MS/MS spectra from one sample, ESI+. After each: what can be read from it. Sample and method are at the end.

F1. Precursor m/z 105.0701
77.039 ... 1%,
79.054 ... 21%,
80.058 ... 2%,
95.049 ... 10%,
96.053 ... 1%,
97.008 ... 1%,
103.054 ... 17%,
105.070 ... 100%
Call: The ion is C8H9+. It comes off at 0.7 min.

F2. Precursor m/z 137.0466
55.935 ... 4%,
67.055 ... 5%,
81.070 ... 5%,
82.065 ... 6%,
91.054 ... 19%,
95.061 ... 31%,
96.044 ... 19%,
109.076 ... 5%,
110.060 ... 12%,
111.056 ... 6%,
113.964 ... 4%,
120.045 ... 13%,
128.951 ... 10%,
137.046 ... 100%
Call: Ion formula probably C5H5N4O+. It comes off at 0.5 min.

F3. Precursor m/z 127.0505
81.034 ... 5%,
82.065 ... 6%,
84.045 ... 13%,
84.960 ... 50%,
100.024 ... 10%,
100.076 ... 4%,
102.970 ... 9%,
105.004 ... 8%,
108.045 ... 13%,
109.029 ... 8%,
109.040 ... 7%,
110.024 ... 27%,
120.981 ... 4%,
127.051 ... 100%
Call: Likely Thymine, Cc1cnc(O)nc1O (C5H6N2O2, [M+H]+). It comes off at 0.5 min.

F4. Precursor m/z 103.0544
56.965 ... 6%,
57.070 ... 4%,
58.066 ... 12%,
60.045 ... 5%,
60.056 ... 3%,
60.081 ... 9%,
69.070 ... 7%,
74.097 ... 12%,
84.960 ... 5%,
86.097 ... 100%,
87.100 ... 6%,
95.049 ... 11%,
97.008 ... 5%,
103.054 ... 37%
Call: No confident formula. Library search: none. It comes off at 0.5 min.

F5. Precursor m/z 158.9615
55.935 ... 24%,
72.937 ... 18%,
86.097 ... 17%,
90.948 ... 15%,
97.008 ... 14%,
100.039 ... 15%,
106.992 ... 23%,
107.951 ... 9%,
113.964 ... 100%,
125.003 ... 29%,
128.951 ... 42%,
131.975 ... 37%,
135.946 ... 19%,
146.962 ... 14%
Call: Likely inorganic or metal-containing ion. Estimated probability 0.80. It comes off at 0.5 min.

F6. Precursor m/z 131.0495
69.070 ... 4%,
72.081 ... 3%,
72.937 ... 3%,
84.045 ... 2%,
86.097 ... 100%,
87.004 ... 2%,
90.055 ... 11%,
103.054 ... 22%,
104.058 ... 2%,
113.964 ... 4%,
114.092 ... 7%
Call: Losses from the precursor: CO to 103.054. Fragments with one fitting formula: 103.054 C8H7+. No confident formula. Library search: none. It comes off at 0.5 min.

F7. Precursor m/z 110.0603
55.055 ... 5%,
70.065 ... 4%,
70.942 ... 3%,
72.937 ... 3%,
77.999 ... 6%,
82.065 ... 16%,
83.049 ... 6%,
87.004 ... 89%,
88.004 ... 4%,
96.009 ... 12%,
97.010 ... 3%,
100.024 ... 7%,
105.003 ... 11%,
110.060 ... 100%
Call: Ion formula probably C6H8NO+. A better scan would help confirm this. It comes off at 0.7 min.

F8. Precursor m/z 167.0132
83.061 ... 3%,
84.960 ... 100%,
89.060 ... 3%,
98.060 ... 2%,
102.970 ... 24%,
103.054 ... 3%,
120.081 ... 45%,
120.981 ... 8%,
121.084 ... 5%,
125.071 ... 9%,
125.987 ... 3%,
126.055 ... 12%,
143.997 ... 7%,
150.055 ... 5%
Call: Probably not a sample metabolite as such: calcium adduct ion, CaC5H7N2O2+. Estimated probability 0.86. It comes off at 0.9 min.

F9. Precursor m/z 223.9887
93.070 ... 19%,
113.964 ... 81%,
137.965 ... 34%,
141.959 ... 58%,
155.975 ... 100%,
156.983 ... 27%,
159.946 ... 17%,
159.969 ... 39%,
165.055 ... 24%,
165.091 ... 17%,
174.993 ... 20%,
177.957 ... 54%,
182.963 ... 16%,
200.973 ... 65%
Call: Likely inorganic or metal-containing ion. Estimated probability 0.80. It comes off at 0.8 min.

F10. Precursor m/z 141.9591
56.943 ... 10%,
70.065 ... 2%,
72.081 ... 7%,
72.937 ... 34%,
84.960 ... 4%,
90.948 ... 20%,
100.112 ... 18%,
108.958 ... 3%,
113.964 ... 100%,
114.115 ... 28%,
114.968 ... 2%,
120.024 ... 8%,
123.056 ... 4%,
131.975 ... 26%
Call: Likely inorganic or metal-containing ion. Estimated probability 0.80. It comes off at 0.5 min.

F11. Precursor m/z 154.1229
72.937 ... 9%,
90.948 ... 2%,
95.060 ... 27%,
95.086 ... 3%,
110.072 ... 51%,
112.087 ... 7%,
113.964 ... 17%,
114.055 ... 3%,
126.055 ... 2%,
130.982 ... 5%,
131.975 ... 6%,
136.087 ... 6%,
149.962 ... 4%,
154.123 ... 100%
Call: Ion formula probably C9H16NO+. It comes off at 0.5 min.

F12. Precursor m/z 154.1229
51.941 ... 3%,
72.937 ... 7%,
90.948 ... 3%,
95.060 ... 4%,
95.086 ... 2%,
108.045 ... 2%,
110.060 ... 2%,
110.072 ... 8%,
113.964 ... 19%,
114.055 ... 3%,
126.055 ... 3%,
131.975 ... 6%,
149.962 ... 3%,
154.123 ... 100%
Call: Ion formula probably C9H16NO+. A better scan would help confirm this. It comes off at 0.8 min.

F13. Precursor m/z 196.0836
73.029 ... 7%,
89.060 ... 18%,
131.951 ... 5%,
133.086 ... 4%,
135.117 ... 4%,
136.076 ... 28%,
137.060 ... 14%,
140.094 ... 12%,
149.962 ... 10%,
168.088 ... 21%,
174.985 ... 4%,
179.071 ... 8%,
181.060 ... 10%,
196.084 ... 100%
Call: Losses from the precursor: CO to 168.088. Fragments with one fitting formula: 168.088 C6H10N5O+, 140.094 C5H10N5+, 137.060 C8H9O2+, 136.076 C8H10NO+, 133.086 C6H13O3+, 89.060 C4H9O2+, 73.029 C3H5O2+. No confident formula. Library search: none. It comes off at 0.6 min.

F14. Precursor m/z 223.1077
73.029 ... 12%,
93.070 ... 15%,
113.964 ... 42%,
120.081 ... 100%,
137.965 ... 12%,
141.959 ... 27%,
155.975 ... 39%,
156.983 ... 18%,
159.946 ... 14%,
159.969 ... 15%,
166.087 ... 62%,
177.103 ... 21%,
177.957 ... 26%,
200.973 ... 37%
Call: Likely Glycyl-phenylalanine, NCC(=O)NC(Cc1ccccc1)C(=O)O or a close isomer (C11H14N2O3, [M+H]+). Some main peaks are unassigned, so the spectrum may be mixed. It comes off at 0.9 min.

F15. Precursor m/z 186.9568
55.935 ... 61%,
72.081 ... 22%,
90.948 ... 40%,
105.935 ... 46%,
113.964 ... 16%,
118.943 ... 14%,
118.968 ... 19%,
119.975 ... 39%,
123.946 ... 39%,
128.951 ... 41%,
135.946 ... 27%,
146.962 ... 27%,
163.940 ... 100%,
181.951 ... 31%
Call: Likely inorganic or metal-containing ion. Estimated probability 0.80. It comes off at 0.9 min.

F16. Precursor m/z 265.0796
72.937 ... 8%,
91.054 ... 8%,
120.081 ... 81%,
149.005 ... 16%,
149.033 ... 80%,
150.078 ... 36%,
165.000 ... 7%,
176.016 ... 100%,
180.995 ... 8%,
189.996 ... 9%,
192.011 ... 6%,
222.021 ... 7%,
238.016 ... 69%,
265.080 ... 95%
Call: The ion is C10H14N2NaO5+. It comes off at 0.5 min.

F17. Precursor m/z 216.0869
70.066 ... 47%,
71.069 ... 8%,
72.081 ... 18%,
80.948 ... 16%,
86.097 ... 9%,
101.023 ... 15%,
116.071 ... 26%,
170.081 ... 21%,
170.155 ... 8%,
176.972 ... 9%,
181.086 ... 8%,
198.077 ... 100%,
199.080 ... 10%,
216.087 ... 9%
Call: Likely Succinyl-L-proline, O=C(O)CCC(=O)N1CCCC1C(=O)O (C9H13NO5, [M+H]+). Class: Carboxylic acids and derivatives. A better scan would help confirm this. Estimated probability 0.79. It comes off at 0.7 min.
Possible structures for C9H13NO5 [M+H]+ (probability): Succinyl-L-proline, O=C(O)CCC(=O)N1CCCC1C(=O)O (79%); none of these (21%)
Annotated peaks: m/z 70.066 C4H8N+ pyrrolinium (proline/pyrrolidine immonium); m/z 72.081 C4H10N+; m/z 86.097 C5H12N+; m/z 101.023 C4H5O3+ from *C(=O)CCC(=O)O; m/z 116.071 C5H10NO2+ from *N1CCCC1C(=O)O; m/z 170.081 C8H12NO3+ (loss of CH2O2); m/z 198.077 C9H12NO4+ (loss of H2O); m/z 216.087 C9H14NO5+ (precursor)

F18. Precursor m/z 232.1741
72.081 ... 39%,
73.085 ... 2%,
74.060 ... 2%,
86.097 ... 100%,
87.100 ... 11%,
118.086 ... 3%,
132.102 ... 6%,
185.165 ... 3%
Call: Tentatively ValylIsoleucine, CCC(C)C(NC(=O)C(N)C(C)C)C(=O)O or a related isomer (C11H22N2O3, [M+H]+). Class: Carboxylic acids and derivatives. The selected precursor is its M+1 isotope peak. Estimated probability 0.51. It comes off at 0.9 min.

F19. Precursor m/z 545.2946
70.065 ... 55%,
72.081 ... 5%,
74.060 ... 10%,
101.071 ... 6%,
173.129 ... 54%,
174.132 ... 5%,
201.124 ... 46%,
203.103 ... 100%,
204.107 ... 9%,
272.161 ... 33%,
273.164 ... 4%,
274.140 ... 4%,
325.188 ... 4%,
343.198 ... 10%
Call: Ion C23H41N6O9+, likely [M+H]+ of C23H40N6O9; structure open. Class: Polypeptides. Estimated probability 0.87. It comes off at 0.7 min.
Possible structures for C23H40N6O9 [M+H]+ (probability): CC(NC(=O)C(NC(=O)C(N)C(C)O)C(C)C)C(=O)NC(C)C(=O)N1CCCC1C(=O)NC(CO)C(=O)O (46%); none of these (54%)
Annotated peaks: m/z 70.065 C4H8N+; m/z 72.081 C4H10N+; m/z 74.060 C3H8NO+; m/z 101.071 C4H9N2O+; m/z 173.129 C8H17N2O2+; m/z 201.124 C9H17N2O3+; m/z 203.103 C8H15N2O4+; m/z 272.161 C12H22N3O4+; m/z 274.140 C11H20N3O5+; m/z 325.188 C15H25N4O4+; m/z 343.198 C15H27N4O5+

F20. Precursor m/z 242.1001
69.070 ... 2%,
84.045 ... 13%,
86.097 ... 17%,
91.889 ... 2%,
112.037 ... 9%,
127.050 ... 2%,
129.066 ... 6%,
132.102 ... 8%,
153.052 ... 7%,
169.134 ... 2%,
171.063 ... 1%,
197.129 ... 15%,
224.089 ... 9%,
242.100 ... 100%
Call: [M+Na]+ of C9H17NO5; best candidate, uncertain: pantothenic acid, CC(C)(CO)C(O)C(=O)NCCC(=O)O. Estimated probability 0.59. It comes off at 0.6 min.
Possible structures for C9H17NO5 [M+Na]+ (probability): pantothenic acid, CC(C)(CO)C(O)C(=O)NCCC(=O)O (59%); none of these (41%)
Annotated peaks: m/z 69.070 C5H9+; m/z 84.045 C4H6NO+; m/z 86.097 C5H12N+; m/z 112.037 C3H7NNaO2+; m/z 132.102 C6H14NO2+; m/z 153.052 C6H10NaO3+ (loss of C3H7NO2); m/z 171.063 C6H12NaO4+ (loss of C3H5NO); m/z 224.089 C9H15NNaO4+ (loss of H2O); m/z 242.100 C9H17NNaO5+ (precursor)

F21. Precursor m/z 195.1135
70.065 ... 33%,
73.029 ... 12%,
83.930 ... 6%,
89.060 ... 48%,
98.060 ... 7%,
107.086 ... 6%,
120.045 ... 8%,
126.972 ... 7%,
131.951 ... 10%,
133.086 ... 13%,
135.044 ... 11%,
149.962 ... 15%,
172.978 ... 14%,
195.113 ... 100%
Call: Ion C10H15N2O2+, likely [M+H]+ of C10H14N2O2; structure open. Class: Carboxylic acids and derivatives. Estimated probability 0.89. It comes off at 0.8 min.
Possible structures for C10H14N2O2 [M+H]+ (probability): O=C1C2CCCN2C(=O)C2CCCN12 (50%); C=CCC1NC(=O)C2CCCN2C1=O (4%); O=C1NC2(CCC2)C(=O)N2CCCC12 (3%); none of these (43%)
Annotated peaks: m/z 70.065 C4H8N+; m/z 73.029 C3H5O2+; m/z 98.060 C5H8NO+ (loss of C5H7NO); m/z 107.086 C8H11+ (loss of C2H4N2O2); m/z 120.045 C7H6NO+ (loss of C3H9NO); m/z 135.044 C8H7O2+ (loss of C2H8N2); m/z 195.113 C10H15N2O2+ (precursor)

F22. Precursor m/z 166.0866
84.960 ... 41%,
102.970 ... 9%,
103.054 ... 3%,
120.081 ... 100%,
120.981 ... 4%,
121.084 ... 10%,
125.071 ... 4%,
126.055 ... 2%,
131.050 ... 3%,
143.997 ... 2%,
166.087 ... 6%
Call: Likely Phenylalanine, NC(Cc1ccccc1)C(=O)O (C9H11NO2, [M+H]+). Class: Carboxylic acids and derivatives. Estimated probability 0.88. It comes off at 0.7 min.
Possible structures for C9H11NO2 [M+H]+ (probability): Phenylalanine, NC(Cc1ccccc1)C(=O)O (88%); none of these (12%)
Annotated peaks: m/z 120.081 C8H10N+ phenylalanine immonium; m/z 166.087 C9H12NO2+ (precursor)

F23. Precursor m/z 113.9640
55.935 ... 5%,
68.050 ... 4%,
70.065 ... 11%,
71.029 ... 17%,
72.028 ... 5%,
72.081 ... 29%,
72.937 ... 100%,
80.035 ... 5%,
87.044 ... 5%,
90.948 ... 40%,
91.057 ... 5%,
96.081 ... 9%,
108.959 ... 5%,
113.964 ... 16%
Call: Probably not a sample metabolite as such: iron adduct ion, FeC2H4NO+. Estimated probability 0.97. It comes off at 0.7 min.

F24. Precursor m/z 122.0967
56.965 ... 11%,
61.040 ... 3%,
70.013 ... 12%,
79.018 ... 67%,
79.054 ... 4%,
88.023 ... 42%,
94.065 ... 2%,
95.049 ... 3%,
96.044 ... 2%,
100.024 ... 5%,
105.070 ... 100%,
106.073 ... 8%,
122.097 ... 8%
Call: The ion is C8H12N+. A better scan would help confirm this. Some main peaks are unassigned, so the spectrum may be mixed. It comes off at 0.8 min.

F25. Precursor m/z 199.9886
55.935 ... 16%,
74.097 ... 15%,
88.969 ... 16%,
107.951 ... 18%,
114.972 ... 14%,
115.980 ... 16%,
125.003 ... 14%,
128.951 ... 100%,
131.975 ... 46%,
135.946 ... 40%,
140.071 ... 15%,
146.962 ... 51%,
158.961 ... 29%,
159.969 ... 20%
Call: Likely inorganic or metal-containing ion. Estimated probability 0.80. It comes off at 0.9 min.

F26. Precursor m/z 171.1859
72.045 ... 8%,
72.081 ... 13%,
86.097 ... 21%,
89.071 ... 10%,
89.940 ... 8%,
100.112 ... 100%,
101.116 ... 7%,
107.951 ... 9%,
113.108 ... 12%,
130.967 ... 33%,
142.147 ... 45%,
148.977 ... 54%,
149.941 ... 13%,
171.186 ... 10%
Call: Ion C10H23N2+, likely [M+H]+ of C10H22N2; structure open. Estimated probability 0.82. It comes off at 0.6 min.
Annotated peaks: m/z 72.081 C4H10N+ (loss of C6H13N); m/z 86.097 C5H12N+ (loss of C5H11N); m/z 100.112 C6H14N+ (loss of C4H9N); m/z 113.108 C6H13N2+ (loss of C4H10); m/z 171.186 C10H23N2+ (precursor)

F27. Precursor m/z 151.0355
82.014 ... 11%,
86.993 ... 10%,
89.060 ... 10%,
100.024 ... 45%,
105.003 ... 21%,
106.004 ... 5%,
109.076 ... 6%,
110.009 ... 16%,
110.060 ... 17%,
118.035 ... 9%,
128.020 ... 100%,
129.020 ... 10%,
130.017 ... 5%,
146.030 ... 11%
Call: Probably not a sample metabolite as such: magnesium adduct ion, MgC5H7N2O2+. Estimated probability 0.79. It comes off at 0.7 min.

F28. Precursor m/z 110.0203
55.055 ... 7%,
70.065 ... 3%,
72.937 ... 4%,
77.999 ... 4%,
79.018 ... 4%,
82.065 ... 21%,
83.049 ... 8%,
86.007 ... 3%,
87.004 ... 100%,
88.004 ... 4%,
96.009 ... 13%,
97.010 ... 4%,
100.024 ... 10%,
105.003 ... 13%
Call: Probably not a sample metabolite as such: magnesium adduct ion, MgC2H4N3O+. Estimated probability 0.91. It comes off at 0.8 min.

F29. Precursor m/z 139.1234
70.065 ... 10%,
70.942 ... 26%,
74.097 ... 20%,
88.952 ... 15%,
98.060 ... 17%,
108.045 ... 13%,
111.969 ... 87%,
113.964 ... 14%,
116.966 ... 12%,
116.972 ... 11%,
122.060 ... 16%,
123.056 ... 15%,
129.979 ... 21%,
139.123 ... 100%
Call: Ion formula probably C8H15N2+. This spectrum alone may not be enough to confirm it. Some main peaks are unassigned, so the spectrum may be mixed. It comes off at 0.7 min.

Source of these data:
Species: Homo sapiens
MS platform: Q Exactive
Preparation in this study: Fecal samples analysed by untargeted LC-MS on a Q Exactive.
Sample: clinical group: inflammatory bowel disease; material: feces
Dataset: IBD Stool Samples Metabolomics
